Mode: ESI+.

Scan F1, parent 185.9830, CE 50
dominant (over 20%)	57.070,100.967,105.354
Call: Reads as inorganic or metal-containing ion. A better scan would help confirm this. Estimated probability 0.78. The spectrum may be mixed. RT 0.2 min.

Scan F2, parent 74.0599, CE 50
dominant (over 20%)	46.065 [C2H8N+ (loss of CO)],74.060 [C3H8NO+ (precursor)]
intermediate (5 to 20%)	57.070
Call: Likely formula C3H7NO ([M+H]+, ion C3H8NO+). Estimated probability 0.98. The spectrum may be mixed. RT 0.2 min.
Candidates for C3H7NO [M+H]+, with the chance of each: Dimethylformamide, CN(C)C=O, p=49%; N-Methylacetamide, CNC(C)=O, p=11%; other, p=40%

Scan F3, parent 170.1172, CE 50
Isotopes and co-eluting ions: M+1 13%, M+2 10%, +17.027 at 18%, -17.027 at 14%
dominant (over 20%)	42.736,55.054 [C4H7+],56.010
Call: The ion is C9H16NO2+. Estimated probability 0.99. RT 0.2 min.

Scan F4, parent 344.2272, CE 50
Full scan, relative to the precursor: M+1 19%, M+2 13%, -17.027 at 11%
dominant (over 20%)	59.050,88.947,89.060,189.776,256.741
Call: [M+NH4]+ of C14H30O8; a weak lead is heptaethylene glycol, OCCOCCOCCOCCOCCOCCOCCO or something close to it. Some main peaks are unassigned, so the spectrum may be mixed. RT 0.2 min.

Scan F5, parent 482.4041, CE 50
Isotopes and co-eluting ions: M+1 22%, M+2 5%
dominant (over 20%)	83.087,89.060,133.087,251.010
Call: The ion is C25H56NO7+. A better scan would help confirm this. RT 0.2 min.

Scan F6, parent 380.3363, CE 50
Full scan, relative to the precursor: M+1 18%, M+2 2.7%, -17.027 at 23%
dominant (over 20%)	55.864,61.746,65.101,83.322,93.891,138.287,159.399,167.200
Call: Ion formula probably C20H46NO5+. A better scan would help confirm this. Some main peaks are unassigned, so the spectrum may be mixed. RT 0.2 min.

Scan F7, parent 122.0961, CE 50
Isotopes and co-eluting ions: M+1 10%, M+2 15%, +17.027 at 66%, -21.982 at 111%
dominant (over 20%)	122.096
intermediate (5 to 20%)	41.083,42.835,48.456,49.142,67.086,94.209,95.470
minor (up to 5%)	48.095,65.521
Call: Ion formula probably C8H12N+. This ion alone may not settle the call. RT 0.2 min.

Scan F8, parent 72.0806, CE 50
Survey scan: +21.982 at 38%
dominant (over 20%)	44.050 [C2H6N+ (loss of C2H4)],55.054 [C4H7+ (loss of NH3)],58.934,72.081 [C4H10N+ (precursor)]
intermediate (5 to 20%)	48.651
Call: Likely formula C4H9N ([M+H]+, ion C4H10N+). Estimated probability 0.85. RT 0.2 min.
Candidates for C4H9N [M+H]+, with the chance of each: Pyrrolidine, C1CCNC1, p=35%; other, p=65%

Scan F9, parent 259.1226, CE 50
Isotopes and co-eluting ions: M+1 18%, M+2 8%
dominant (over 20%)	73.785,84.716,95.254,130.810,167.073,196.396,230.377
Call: Ion formula probably C18H15N2+. A better scan would help confirm this. Some main peaks are unassigned, so the spectrum may be mixed. RT 0.2 min.

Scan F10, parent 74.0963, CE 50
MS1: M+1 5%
dominant (over 20%)	74.096 [C4H12N+ (precursor)]
intermediate (5 to 20%)	46.065 [C2H8N+ (loss of C2H4)]
minor (up to 5%)	57.070 [C4H9+ (loss of NH3)]
Call: The ion is C4H12N+. May be an in-source fragment. Estimated probability 1.00. RT 0.2 min.

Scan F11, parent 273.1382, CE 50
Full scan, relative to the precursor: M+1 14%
dominant (over 20%)	167.074 [C12H9N+•],180.081 [C13H10N+ (loss of C6H7N)],273.138 [C19H17N2+ (precursor)]
intermediate (5 to 20%)	127.153,176.979,184.204
Call: Ion formula probably C19H17N2+. Estimated probability 0.51. RT 0.2 min.
Candidates for C19H16N2 [M+H]+, with the chance of each: N,N'-diphenylbenzenecarboximidamide, c1ccc(N=C(Nc2ccccc2)c2ccccc2)cc1, p=29%; other, p=71%

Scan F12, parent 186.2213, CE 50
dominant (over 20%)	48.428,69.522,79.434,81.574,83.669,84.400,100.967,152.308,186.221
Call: The ion is C12H28N+. A better scan would help confirm this. Some main peaks are unassigned, so the spectrum may be mixed. The spectrum may be mixed. RT 0.2 min.

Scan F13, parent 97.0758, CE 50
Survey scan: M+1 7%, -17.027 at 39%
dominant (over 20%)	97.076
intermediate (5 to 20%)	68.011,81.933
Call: Ion formula probably C5H9N2+. A better scan would help confirm this. RT 0.3 min.

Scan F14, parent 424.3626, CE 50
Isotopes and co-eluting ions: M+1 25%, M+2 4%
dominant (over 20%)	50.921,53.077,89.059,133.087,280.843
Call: Ion formula probably C22H50NO6+. A better scan would help confirm this. Some main peaks are unassigned, so the spectrum may be mixed. RT 0.3 min.

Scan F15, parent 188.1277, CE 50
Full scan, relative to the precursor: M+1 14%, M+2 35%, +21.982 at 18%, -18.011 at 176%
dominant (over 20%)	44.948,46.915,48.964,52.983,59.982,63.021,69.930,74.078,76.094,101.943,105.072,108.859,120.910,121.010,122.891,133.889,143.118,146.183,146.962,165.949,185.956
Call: Ion formula probably C9H18NO3+. A better scan would help confirm this. Some main peaks are unassigned, so the spectrum may be mixed. RT 0.3 min.

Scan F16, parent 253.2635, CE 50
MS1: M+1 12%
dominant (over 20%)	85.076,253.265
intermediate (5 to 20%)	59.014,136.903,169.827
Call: The ion is C16H33N2+. A better scan would help confirm this. RT 0.3 min.

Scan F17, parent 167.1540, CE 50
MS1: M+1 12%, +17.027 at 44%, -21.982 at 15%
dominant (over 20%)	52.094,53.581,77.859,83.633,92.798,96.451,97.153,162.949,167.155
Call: Ion formula probably C10H19N2+. A better scan would help confirm this. Some main peaks are unassigned, so the spectrum may be mixed. RT 0.3 min.

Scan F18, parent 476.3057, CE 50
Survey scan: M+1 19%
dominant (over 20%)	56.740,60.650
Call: Ion formula probably C20H46NO11+. A better scan would help confirm this. Some main peaks are unassigned, so the spectrum may be mixed. RT 0.3 min.

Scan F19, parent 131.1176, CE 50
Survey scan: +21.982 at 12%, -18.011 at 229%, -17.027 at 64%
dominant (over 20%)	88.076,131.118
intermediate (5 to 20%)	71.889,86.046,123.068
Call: Likely formula C6H14N2O ([M+H]+, ion C6H15N2O+). RT 0.3 min.

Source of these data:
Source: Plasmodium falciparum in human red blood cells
Acquired on: Thermo Orbitrap Exploris 240
Material: red blood cells
Health: infected
Treatment: vehicle (DMSO)
Strain: PfD7-GFP
Time: 8 h
This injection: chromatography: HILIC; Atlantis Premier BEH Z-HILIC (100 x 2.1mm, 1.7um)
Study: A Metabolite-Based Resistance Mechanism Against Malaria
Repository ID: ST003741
